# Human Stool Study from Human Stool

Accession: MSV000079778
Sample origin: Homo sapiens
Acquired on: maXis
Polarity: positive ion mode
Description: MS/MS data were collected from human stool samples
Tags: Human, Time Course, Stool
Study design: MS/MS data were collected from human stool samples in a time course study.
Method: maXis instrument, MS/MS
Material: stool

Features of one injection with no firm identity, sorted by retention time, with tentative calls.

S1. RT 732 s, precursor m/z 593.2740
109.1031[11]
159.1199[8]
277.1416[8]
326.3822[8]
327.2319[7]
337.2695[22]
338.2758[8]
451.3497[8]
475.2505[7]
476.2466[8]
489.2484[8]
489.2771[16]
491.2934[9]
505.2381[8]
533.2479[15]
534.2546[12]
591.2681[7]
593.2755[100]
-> Best ion formula, uncertain: C35H37N4O5+. A better scan would help confirm this.

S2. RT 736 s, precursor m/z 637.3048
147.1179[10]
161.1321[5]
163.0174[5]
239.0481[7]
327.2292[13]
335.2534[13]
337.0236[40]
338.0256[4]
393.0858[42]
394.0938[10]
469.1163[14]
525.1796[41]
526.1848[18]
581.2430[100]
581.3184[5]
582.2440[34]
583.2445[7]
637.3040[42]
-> Best ion formula, uncertain: C33H51O8P2+.
Candidates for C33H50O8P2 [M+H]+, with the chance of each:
- CC(C)(C)c1ccc(OP2(=O)OCC3(CO2)COP(=O)(Oc2ccc(C(C)(C)C)cc2C(C)(C)C)OC3)c(C(C)(C)C)c1: 0.47
- other: 0.53
Assigned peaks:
- 637.3040 precursor
- 581.3184 C31H51O6P2+ (C2O2 lost)
- 581.2430 C29H43O8P2+ (C4H8 lost)
- 525.1796 C25H35O8P2+
- 469.1163 C21H27O8P2+
- 393.0858 C15H23O8P2+
- 327.2292 C15H36O5P+
- 161.1321 C12H17+
- 147.1179 C11H15+

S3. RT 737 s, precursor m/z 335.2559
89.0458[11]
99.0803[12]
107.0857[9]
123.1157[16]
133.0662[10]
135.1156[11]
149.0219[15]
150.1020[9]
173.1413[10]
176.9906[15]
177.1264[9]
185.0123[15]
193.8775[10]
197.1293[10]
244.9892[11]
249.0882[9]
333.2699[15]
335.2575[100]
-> Composition C19H36NaO3+; not identified further. This ion alone may not settle the call.

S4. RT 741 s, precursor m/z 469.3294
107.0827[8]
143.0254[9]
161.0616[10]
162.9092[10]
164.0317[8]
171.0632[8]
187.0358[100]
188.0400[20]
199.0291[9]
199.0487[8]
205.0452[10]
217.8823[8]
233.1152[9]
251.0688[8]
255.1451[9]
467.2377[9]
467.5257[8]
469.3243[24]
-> Best ion formula, uncertain: C28H46NaO4+. This ion alone may not settle the call.
Assigned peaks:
- 469.3243 precursor
- 233.1152 C12H18NaO3+
- 187.0358 C9H8NaO3+
- 171.0632 C6H12NaO4+

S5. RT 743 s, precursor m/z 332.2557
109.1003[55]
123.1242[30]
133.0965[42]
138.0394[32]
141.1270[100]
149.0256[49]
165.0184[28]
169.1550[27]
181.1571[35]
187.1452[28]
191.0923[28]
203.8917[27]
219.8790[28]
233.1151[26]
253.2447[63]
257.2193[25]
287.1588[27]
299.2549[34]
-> Best ion formula, uncertain: C21H34NO2+. A better scan would help confirm this. Some main peaks are unassigned, so the spectrum may be mixed.

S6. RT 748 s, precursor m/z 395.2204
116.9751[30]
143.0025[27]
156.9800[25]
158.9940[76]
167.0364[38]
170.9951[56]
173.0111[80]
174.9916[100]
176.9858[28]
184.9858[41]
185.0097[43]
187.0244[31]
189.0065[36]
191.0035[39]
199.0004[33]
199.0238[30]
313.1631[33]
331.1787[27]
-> Likely metal adduct ion. A better scan would help confirm this.

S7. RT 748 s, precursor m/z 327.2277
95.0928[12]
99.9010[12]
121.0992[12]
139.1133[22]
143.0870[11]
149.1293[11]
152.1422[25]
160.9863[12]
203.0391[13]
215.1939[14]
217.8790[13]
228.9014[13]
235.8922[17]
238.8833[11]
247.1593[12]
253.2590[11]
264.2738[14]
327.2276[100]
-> Best ion formula, uncertain: C20H32NaO2+. A better scan would help confirm this. Some main peaks are unassigned, so the spectrum may be mixed.

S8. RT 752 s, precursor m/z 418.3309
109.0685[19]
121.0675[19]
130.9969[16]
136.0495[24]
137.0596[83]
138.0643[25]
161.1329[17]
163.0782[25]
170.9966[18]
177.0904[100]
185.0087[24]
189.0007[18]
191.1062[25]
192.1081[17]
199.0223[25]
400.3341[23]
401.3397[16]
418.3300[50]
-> Best ion formula, uncertain: C26H44NO3+. Some main peaks are unassigned, so the spectrum may be mixed.
